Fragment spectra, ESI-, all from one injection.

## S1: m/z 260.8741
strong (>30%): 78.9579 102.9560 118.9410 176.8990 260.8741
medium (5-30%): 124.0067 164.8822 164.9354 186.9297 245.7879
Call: Likely inorganic or metal-containing ion. The spectrum may be mixed. RT 0.8 min. Energy setting: 30.

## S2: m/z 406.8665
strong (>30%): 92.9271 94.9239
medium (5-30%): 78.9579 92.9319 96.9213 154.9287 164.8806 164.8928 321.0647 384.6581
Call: Likely inorganic or metal-containing ion. The spectrum may be mixed. RT 0.8 min. Energy setting: 30.

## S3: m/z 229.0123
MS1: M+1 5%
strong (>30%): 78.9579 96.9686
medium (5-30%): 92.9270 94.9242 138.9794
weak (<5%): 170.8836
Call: [M-H]- of C5H11O8P; best candidate, uncertain: Ribose-5-phosphate, O=CC(O)C(O)C(O)COP(=O)(O)O. RT 0.8 min. Energy setting: 30.
Candidates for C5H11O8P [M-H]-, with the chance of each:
Ribose-5-phosphate, O=CC(O)C(O)C(O)COP(=O)(O)O: 57%
Ribose 5-phosphate, O=P(O)(O)OCC1OC(O)C(O)C1O: 8%
other: 35%
Peak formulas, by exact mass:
78.9579 O3P-
96.9686 H2O4P-
138.9794 C2H4O5P- (C3H6O3 lost)

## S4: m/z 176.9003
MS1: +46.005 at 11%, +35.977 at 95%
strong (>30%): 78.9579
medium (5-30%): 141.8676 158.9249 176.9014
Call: Likely inorganic or metal-containing ion. RT 0.8 min. Energy setting: 30.

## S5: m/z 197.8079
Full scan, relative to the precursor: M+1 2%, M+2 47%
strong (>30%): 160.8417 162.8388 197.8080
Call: Likely inorganic or metal-containing ion. A better scan would help confirm this. RT 0.8 min. Energy setting: 30.

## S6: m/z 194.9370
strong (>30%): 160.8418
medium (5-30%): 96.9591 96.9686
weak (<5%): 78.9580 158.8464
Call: Likely inorganic or metal-containing ion. The spectrum may be mixed. RT 0.9 min. Energy setting: 30.

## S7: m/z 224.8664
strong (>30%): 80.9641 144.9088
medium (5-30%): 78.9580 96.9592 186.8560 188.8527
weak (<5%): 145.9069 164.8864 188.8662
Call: Likely inorganic or metal-containing ion. RT 0.9 min. Energy setting: 30.

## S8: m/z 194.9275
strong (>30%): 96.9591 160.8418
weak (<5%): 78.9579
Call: Likely inorganic or metal-containing ion. RT 0.9 min. Energy setting: 30.

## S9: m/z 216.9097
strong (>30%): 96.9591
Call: Likely inorganic or metal-containing ion. RT 1.0 min. Energy setting: 30.

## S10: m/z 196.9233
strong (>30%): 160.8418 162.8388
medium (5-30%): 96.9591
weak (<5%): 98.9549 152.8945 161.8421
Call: Likely inorganic or metal-containing ion. The spectrum may be mixed. RT 1.0 min. Energy setting: 30.

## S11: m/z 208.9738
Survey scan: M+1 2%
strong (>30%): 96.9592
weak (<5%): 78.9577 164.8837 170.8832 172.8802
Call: Likely inorganic or metal-containing ion. RT 1.0 min. Energy setting: 30.

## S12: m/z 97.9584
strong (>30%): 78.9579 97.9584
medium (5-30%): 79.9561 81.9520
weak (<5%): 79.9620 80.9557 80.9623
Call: Likely inorganic or metal-containing ion. RT 1.0 min. Energy setting: 30.

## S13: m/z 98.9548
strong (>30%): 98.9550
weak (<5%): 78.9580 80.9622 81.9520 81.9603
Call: Likely inorganic or metal-containing ion. RT 1.0 min. Energy setting: 30.

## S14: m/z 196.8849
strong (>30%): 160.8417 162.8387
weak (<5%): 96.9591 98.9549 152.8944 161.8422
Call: Likely inorganic or metal-containing ion. The spectrum may be mixed. RT 1.0 min. Energy setting: 30.

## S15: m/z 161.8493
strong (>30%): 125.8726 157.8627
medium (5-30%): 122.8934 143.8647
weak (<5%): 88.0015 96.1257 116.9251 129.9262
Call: Likely inorganic or metal-containing ion. The spectrum may be mixed. RT 1.1 min. Energy setting: 30.

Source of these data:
MS platform: Thermo Q Exactive Orbitrap
Run type: pooled QC
Method: negative mode, reversed phase
Run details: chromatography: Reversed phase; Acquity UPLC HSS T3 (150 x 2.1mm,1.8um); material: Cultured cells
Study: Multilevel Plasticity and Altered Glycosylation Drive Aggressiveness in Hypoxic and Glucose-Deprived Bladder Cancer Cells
